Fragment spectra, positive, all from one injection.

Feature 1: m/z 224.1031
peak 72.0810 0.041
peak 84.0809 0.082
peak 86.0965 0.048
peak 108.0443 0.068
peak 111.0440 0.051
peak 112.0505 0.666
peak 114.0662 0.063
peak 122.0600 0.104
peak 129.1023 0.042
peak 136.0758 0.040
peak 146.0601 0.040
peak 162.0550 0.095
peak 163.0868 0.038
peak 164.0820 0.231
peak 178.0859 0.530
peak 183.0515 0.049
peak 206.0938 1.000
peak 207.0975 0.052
Ion C10H14N3O3+, likely [M+H]+ of C10H13N3O3; structure open. RT 0.4 min.

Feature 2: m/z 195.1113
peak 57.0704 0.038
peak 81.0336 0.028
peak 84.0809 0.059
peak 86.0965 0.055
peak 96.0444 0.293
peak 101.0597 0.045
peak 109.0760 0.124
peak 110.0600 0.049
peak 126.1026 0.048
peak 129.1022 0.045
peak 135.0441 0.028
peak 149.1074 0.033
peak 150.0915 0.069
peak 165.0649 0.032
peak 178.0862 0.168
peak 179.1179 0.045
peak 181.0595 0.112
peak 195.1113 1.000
Ion formula probably C10H15N2O2+. The call may need more than this one scan. (p = 0.65). RT 0.5 min.
Assigned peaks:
  195.1113 C10H15N2O2+ (precursor)
  178.0862 C10H12NO2+
  165.0649 C8H9N2O2+
  150.0915 C9H12NO+
  149.1074 C9H13N2+
  135.0441 C8H7O2+
  129.1022 C6H13N2O+
  110.0600 C6H8NO+
  109.0760 C6H9N2+
  101.0597 C5H9O2+
  96.0444 C5H6NO+
  86.0965 C5H12N+
  84.0809 C5H10N+
  81.0336 C5H5O+
  57.0704 C4H9+

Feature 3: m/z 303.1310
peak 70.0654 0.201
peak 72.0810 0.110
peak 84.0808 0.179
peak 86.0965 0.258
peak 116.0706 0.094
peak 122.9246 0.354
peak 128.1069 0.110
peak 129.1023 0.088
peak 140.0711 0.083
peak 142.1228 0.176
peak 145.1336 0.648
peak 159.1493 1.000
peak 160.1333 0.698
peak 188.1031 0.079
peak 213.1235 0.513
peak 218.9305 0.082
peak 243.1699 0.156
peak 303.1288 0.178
Ion C11H24KN2O5+, likely [M+K]+ of C11H24N2O5; structure open. Another ion of the same compound would help confirm this. (p = 0.87). RT 0.3 min.
Assigned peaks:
  303.1288 C11H24KN2O5+ (precursor)
  213.1235 C10H17N2O3+
  160.1333 C8H18NO2+
  159.1493 C8H19N2O+
  145.1336 C7H17N2O+
  142.1228 C8H16NO+
  140.0711 C7H10NO2+
  129.1023 C6H13N2O+
  128.1069 C7H14NO+
  116.0706 C5H10NO2+
  86.0965 C5H12N+
  84.0808 C5H10N+
  72.0810 C4H10N+
  70.0654 C4H8N+

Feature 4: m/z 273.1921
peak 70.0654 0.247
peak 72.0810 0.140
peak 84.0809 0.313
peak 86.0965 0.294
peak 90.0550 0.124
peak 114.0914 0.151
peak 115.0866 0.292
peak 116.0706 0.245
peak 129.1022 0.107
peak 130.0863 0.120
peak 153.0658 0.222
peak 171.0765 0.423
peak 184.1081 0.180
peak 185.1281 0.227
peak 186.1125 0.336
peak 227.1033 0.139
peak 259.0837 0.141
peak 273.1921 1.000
Ion C12H25N4O3+, likely [M+H]+ of C12H24N4O3; structure open. Class: Carboxylic acids and derivatives. (p = 0.81). RT 0.6 min.
Possible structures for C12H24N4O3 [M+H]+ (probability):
  CCCC(=O)NC(CCCNC(=NC)NC)C(=O)O: 0.48
  not listed: 0.52
Assigned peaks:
  273.1921 C12H25N4O3+ (precursor)
  186.1125 C9H16NO3+
  185.1281 C9H17N2O2+
  184.1081 C8H14N3O2+
  171.0765 C7H11N2O3+
  130.0863 C6H12NO2+
  129.1022 C6H13N2O+
  116.0706 C5H10NO2+
  115.0866 C5H11N2O+
  114.0914 C6H12NO+
  90.0550 C3H8NO2+
  86.0965 C5H12N+
  84.0809 C5H10N+
  72.0810 C4H10N+
  70.0654 C4H8N+

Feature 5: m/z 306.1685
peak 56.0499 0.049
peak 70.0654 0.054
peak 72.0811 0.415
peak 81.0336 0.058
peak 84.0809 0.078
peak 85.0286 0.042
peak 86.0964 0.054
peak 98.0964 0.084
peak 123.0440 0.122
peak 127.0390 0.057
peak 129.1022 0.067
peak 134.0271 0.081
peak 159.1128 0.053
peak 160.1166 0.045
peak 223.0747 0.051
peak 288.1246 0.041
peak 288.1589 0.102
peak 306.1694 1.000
Ion formula probably C17H24NO4+. (p = 0.68). RT 0.7 min.
Assigned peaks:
  306.1694 C17H24NO4+ (precursor)
  288.1589 C17H22NO3+
  127.0390 C6H7O3+
  123.0440 C7H7O2+
  98.0964 C6H12N+
  86.0964 C5H12N+
  85.0286 C4H5O2+
  84.0809 C5H10N+
  81.0336 C5H5O+
  72.0811 C4H10N+
  70.0654 C4H8N+
  56.0499 C3H6N+

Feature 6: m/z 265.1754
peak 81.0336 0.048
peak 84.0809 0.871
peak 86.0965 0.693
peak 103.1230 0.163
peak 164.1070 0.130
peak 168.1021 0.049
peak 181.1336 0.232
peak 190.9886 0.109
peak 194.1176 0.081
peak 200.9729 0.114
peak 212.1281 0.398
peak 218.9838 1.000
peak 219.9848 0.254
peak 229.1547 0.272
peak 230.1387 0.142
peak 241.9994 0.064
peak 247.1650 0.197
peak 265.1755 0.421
Ion C11H25N2O5+, likely [M+H]+ of C11H24N2O5; structure open. Class: Organooxygen compounds. (p = 1.00). RT 0.2 min.
Possible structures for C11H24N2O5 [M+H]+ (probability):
  NCCCCCNCC(=O)C(O)C(O)C(O)CO (in silico): 0.11
  NCCCCCNC(C=O)C(O)C(O)C(O)CO (in silico): 0.03
  not listed: 0.86
Assigned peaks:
  265.1755 C11H25N2O5+ (precursor)
  247.1650 C11H23N2O4+
  230.1387 C11H20NO4+
  229.1547 C11H21N2O3+
  212.1281 C11H18NO3+
  194.1176 C11H16NO2+
  181.1336 C10H17N2O+
  168.1021 C9H14NO2+
  164.1070 C10H14NO+
  103.1230 C5H15N2+
  86.0965 C5H12N+
  84.0809 C5H10N+
  81.0336 C5H5O+

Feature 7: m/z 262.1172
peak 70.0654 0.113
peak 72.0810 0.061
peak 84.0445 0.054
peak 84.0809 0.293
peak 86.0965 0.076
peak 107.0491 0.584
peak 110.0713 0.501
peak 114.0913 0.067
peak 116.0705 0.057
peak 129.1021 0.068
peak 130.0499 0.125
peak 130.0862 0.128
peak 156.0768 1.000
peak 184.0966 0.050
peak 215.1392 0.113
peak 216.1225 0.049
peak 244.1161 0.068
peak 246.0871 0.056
[M+H]+ of C13H15N3O3; best candidate, uncertain: O=C(O)C(Cc1cnc[nH]1)NCc1ccc(O)cc1. (p = 0.53). RT 0.3 min.
Possible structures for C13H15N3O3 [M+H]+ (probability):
  O=C(O)C(Cc1cnc[nH]1)NCc1ccc(O)cc1: 0.53
  O=C(O)C(Cc1cnc[nH]1)NCc1ccccc1O: 0.09
  not listed: 0.38
Assigned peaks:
  246.0871 C12H12N3O3+
  184.0966 C9H14NO3+
  156.0768 C6H10N3O2+
  130.0862 C6H12NO2+
  130.0499 C5H8NO3+
  116.0705 C5H10NO2+
  114.0913 C6H12NO+
  110.0713 C5H8N3+
  107.0491 C7H7O+
  86.0965 C5H12N+
  84.0809 C5H10N+
  84.0445 C4H6NO+
  72.0810 C4H10N+
  70.0654 C4H8N+

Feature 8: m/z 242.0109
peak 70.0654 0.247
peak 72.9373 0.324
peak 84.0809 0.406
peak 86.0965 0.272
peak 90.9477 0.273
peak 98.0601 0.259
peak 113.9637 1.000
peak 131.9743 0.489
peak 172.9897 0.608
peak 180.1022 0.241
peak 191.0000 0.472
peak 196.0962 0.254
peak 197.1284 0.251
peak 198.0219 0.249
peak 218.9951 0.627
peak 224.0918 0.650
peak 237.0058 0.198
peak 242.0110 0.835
Likely iron adduct ion: FeC8H12NO4+. (p = 0.79). RT 0.8 min.

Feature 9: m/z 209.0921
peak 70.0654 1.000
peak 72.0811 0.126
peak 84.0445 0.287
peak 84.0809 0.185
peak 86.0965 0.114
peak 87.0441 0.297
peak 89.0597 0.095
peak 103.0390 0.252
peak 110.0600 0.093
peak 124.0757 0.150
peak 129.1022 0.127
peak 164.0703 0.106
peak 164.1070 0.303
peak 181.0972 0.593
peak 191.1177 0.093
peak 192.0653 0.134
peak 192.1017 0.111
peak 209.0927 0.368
Ion C10H13N2O3+, likely [M+H]+ of C10H12N2O3; structure open. (p = 0.76). RT 0.5 min.
Assigned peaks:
  209.0927 C10H13N2O3+ (precursor)
  192.0653 C10H10NO3+
  181.0972 C9H13N2O2+
  164.0703 C9H10NO2+
  124.0757 C7H10NO+
  110.0600 C6H8NO+
  103.0390 C4H7O3+
  89.0597 C4H9O2+
  87.0441 C4H7O2+
  84.0809 C5H10N+
  84.0445 C4H6NO+
  72.0811 C4H10N+
  70.0654 C4H8N+

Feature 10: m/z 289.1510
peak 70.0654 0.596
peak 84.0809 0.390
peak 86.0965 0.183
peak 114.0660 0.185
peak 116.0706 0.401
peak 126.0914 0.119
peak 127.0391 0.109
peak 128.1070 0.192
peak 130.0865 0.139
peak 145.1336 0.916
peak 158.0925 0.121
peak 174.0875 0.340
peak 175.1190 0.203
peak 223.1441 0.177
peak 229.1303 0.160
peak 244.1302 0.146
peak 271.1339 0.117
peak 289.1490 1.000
Ion formula probably C11H21N4O5+. The call may need more than this one scan. (p = 0.53). RT 0.3 min.
Assigned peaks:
  289.1490 C11H21N4O5+ (precursor)
  244.1302 C10H18N3O4+
  229.1303 C9H17N4O3+
  175.1190 C6H15N4O2+
  174.0875 C6H12N3O3+
  158.0925 C6H12N3O2+
  145.1336 C7H17N2O+
  130.0865 C6H12NO2+
  128.1070 C7H14NO+
  127.0391 C6H7O3+
  126.0914 C7H12NO+
  116.0706 C5H10NO2+
  114.0660 C4H8N3O+
  86.0965 C5H12N+
  84.0809 C5H10N+
  70.0654 C4H8N+

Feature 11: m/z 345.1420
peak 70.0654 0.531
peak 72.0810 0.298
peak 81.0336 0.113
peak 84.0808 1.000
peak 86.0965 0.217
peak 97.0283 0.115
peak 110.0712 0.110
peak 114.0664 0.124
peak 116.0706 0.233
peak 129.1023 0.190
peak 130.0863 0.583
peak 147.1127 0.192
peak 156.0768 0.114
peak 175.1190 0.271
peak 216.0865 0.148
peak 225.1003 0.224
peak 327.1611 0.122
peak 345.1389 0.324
Ion C13H26KN2O6+, likely [M+K]+ of C13H26N2O6; structure open. Another ion of the same compound would help confirm this. (p = 0.86). RT 0.3 min.
Assigned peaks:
  345.1389 C13H26KN2O6+ (precursor)
  225.1003 C9H18KN2O2+
  216.0865 C9H14NO5+
  147.1127 C6H15N2O2+
  130.0863 C6H12NO2+
  129.1023 C6H13N2O+
  116.0706 C5H10NO2+
  97.0283 C5H5O2+
  86.0965 C5H12N+
  84.0808 C5H10N+
  81.0336 C5H5O+
  72.0810 C4H10N+
  70.0654 C4H8N+

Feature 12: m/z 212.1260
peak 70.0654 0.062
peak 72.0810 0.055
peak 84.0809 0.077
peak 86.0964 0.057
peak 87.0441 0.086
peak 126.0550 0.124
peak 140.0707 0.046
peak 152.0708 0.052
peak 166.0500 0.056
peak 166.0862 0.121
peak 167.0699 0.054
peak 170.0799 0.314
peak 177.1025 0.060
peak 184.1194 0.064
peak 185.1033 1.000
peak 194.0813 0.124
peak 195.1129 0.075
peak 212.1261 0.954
Composition C9H19NNaO3+; not identified further. Another ion of the same compound would help confirm this. RT 0.6 min.

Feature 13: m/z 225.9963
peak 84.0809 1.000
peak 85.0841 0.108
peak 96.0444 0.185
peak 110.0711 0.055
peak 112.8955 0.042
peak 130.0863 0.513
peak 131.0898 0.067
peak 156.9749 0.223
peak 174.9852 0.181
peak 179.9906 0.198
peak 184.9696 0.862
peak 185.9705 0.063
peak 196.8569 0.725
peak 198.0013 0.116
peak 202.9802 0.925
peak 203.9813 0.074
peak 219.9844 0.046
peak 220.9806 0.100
Neutral losses: CO to 198.0013, CH2O2 to 179.9906. RT 0.2 min.

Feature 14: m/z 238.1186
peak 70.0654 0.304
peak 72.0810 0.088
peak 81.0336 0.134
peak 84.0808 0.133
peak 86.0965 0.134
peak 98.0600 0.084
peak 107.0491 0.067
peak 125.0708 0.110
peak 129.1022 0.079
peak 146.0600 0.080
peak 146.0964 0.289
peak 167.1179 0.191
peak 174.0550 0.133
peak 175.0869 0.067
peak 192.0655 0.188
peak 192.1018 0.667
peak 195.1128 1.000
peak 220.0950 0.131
Ion formula probably C11H16N3O3+. The call may need more than this one scan. (p = 0.70). RT 0.5 min.
Assigned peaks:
  195.1128 C10H15N2O2+
  192.0655 C10H10NO3+
  175.0869 C10H11N2O+
  174.0550 C10H8NO2+
  167.1179 C9H15N2O+
  146.0964 C10H12N+
  146.0600 C9H8NO+
  129.1022 C6H13N2O+
  125.0708 C6H9N2O+
  107.0491 C7H7O+
  98.0600 C5H8NO+
  86.0965 C5H12N+
  84.0808 C5H10N+
  81.0336 C5H5O+
  72.0810 C4H10N+
  70.0654 C4H8N+

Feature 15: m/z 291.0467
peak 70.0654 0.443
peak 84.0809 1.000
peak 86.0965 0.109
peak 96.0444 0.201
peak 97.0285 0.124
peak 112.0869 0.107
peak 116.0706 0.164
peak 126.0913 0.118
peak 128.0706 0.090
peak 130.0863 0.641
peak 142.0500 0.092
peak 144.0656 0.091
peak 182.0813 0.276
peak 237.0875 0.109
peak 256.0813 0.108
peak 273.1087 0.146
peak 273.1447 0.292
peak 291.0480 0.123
Low-mass fragments fit 97.0285 C5H5O2+, 86.0965 C5H12N+, 84.0809 C5H10N+, 70.0654 C4H8N+. Possible markers: 84.0809 (lysine or pipecolate immonium), 70.0654 (proline immonium). Formula candidates: C10H15N2O4S2+ (score 0.17, explains 78%). RT 0.3 min.

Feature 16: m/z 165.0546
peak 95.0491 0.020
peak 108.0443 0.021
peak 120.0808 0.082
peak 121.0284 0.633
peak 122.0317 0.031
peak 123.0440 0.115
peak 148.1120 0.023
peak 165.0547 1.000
Neutral losses: C2H2O to 123.0440. Formula candidates: C9H9O3+ (score 0.83, explains 56%). If C9H9O3+: fragment formulas: 123.0440 C7H7O2+, 121.0284 C7H5O2+. RT 0.6 min.

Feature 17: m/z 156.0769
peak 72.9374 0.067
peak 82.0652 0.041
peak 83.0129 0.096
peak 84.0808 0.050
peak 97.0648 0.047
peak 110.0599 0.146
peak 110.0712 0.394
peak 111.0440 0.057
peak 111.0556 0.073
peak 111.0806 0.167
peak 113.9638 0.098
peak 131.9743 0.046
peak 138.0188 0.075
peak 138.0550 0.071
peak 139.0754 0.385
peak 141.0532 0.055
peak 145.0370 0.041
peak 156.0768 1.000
Ion C6H10N3O2+, likely [M+H]+ of C6H9N3O2; structure open. RT 0.6 min.

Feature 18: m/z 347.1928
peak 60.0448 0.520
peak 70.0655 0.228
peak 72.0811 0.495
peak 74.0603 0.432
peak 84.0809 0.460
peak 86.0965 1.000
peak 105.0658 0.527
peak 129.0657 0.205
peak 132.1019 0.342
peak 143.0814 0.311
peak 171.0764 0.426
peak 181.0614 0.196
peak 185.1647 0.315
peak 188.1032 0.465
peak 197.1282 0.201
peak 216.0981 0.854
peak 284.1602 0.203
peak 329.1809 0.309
[M+H]+ of C14H26N4O6; a weak lead is Ser-Gln-Ile, CCC(C)C(NC(=O)C(CCC(N)=O)NC(=O)C(N)CO)C(=O)O or something close to it. Class: Carboxylic acids and derivatives. (p = 0.51). RT 0.6 min.
Possible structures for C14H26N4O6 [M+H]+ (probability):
  Ser-Gln-Ile, CCC(C)C(NC(=O)C(CCC(N)=O)NC(=O)C(N)CO)C(=O)O: 0.12
  Gln-Ser-Ile, CCC(C)C(NC(=O)C(CO)NC(=O)C(N)CCC(N)=O)C(=O)O: 0.05
  Ser-Gln-Leu, CC(C)CC(NC(=O)C(CCC(N)=O)NC(=O)C(N)CO)C(=O)O: 0.04
  Gln-Ser-Leu, CC(C)CC(NC(=O)C(CO)NC(=O)C(N)CCC(N)=O)C(=O)O: 0.03
  not listed: 0.76
Assigned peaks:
  329.1809 C14H25N4O5+
  284.1602 C13H22N3O4+
  216.0981 C8H14N3O4+
  197.1282 C10H17N2O2+
  188.1032 C7H14N3O3+
  185.1647 C10H21N2O+
  181.0614 C8H9N2O3+
  171.0764 C7H11N2O3+
  143.0814 C6H11N2O2+
  132.1019 C6H14NO2+
  129.0657 C5H9N2O2+
  105.0658 C3H9N2O2+
  86.0965 C5H12N+
  84.0809 C5H10N+
  74.0603 C3H8NO+
  72.0811 C4H10N+
  70.0655 C4H8N+
  60.0448 C2H6NO+

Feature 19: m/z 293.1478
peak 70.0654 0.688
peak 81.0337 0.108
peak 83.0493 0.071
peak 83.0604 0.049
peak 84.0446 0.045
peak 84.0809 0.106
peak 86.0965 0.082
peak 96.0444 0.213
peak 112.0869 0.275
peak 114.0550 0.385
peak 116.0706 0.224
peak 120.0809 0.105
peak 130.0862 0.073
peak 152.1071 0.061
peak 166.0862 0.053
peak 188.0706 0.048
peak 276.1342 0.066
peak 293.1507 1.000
Low-mass fragments fit 152.1071 C9H14NO+, 130.0862 C6H12NO2+, 120.0809 C8H10N+, 116.0706 C5H10NO2+, 114.0550 C5H8NO2+, 96.0444 C5H6NO+, 86.0965 C5H12N+, 84.0809 C5H10N+, 84.0446 C4H6NO+, 83.0604 C4H7N2+, 83.0493 C5H7O+, 81.0337 C5H5O+, 70.0654 C4H8N+. Possible markers: 120.0809 (phenylalanine immonium), 84.0809 (lysine or pipecolate immonium), 70.0654 (proline immonium). RT 0.7 min.

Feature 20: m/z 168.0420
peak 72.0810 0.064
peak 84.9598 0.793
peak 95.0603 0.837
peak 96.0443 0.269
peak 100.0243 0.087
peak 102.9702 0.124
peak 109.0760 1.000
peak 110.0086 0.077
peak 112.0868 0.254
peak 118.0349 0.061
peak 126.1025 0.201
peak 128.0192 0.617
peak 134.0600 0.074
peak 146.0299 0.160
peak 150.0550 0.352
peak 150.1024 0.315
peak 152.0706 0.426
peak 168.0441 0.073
Low-mass fragments fit 96.0443 C5H6NO+, 72.0810 C4H10N+. RT 0.3 min.

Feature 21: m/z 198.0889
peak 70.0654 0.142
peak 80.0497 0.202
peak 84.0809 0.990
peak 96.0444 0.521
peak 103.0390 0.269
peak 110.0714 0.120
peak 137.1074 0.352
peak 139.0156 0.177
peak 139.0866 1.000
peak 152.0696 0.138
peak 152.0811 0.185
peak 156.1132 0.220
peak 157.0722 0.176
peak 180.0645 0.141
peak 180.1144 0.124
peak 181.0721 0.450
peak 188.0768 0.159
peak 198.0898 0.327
Ion formula probably C8H17KNO2+. Another ion of the same compound would help confirm this. RT 0.3 min.

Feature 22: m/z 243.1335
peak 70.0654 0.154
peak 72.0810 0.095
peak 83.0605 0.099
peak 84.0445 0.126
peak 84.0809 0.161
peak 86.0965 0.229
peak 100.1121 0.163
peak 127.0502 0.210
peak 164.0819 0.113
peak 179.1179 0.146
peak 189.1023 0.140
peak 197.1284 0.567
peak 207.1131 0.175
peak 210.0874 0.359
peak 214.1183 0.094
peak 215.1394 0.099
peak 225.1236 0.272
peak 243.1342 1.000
Ion C11H19N2O4+, likely [M+H]+ of C11H18N2O4; structure open. (p = 0.82). RT 0.5 min.
Possible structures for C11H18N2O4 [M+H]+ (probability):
  CC(C)CC1NC(=O)C(CCC(=O)O)NC1=O: 0.06
  Pyroglutamylleucine, CC(C)CC(NC(=O)C1CCC(=O)N1)C(=O)O: 0.06
  not listed: 0.88
Assigned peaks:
  243.1342 C11H19N2O4+ (precursor)
  225.1236 C11H17N2O3+
  215.1394 C10H19N2O3+
  207.1131 C11H15N2O2+
  197.1284 C10H17N2O2+
  189.1023 C11H13N2O+
  179.1179 C10H15N2O+
  127.0502 C5H7N2O2+
  100.1121 C6H14N+
  86.0965 C5H12N+
  84.0809 C5H10N+
  84.0445 C4H6NO+
  83.0605 C4H7N2+
  72.0810 C4H10N+
  70.0654 C4H8N+

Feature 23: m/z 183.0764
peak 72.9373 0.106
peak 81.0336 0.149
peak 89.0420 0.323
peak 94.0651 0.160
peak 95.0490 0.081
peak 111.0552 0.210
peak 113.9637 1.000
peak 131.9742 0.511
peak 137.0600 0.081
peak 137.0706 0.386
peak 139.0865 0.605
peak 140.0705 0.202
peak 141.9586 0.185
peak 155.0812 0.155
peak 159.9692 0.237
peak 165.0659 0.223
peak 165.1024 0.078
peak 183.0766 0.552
Ion formula probably C8H11N2O3+. The call may need more than this one scan. RT 0.6 min.

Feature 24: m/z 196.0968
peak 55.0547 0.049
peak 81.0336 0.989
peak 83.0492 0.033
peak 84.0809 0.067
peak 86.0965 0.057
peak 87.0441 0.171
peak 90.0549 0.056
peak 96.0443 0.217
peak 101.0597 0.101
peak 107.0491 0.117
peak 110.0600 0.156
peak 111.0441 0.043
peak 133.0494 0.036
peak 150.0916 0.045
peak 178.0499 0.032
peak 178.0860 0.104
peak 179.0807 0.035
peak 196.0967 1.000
Composition C10H14NO3+; not identified further. A better scan would help confirm this. (p = 0.97). RT 0.4 min.
Possible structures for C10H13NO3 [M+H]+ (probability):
  5-(4-oxo-1-pyridinyl)pentanoic acid, O=C(O)CCCCn1ccc(=O)cc1: 0.13
  not listed: 0.87
Assigned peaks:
  196.0967 C10H14NO3+ (precursor)
  178.0860 C10H12NO2+
  150.0916 C9H12NO+
  111.0441 C6H7O2+
  110.0600 C6H8NO+
  107.0491 C7H7O+
  101.0597 C5H9O2+
  96.0443 C5H6NO+
  90.0549 C3H8NO2+
  87.0441 C4H7O2+
  84.0809 C5H10N+
  81.0336 C5H5O+
  55.0547 C4H7+

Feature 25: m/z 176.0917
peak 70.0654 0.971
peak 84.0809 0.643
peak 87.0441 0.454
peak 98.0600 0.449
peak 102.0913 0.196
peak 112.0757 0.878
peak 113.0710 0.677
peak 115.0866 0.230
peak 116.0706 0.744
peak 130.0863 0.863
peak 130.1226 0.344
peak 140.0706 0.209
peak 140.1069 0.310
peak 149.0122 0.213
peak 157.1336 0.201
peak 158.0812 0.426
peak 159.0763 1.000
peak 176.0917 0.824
Ion C7H14NO4+, likely [M+H]+ of C7H13NO4; structure open. (p = 0.96). RT 0.3 min.
Possible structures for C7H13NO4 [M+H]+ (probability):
  CC(CC(=O)O)NC(C)C(=O)O: 0.24
  Spermidic acid, O=C(O)CCCNCCC(=O)O: 0.11
  not listed: 0.65
Assigned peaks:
  176.0917 C7H14NO4+ (precursor)
  158.0812 C7H12NO3+
  140.0706 C7H10NO2+
  130.0863 C6H12NO2+
  116.0706 C5H10NO2+
  112.0757 C6H10NO+
  102.0913 C5H12NO+
  98.0600 C5H8NO+
  87.0441 C4H7O2+
  84.0809 C5H10N+
  70.0654 C4H8N+

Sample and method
Sample origin: Homo sapiens
Mass spectrometer: Q Exactive
Study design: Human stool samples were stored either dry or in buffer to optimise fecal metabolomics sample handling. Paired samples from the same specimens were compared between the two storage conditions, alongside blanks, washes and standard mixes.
Run details: method: C18 RP UHPLC positive, Q Exactive; treatment: stored dry (no buffer); material: stool
Title: Neurogerm Core buffer-stored samples.
Keywords: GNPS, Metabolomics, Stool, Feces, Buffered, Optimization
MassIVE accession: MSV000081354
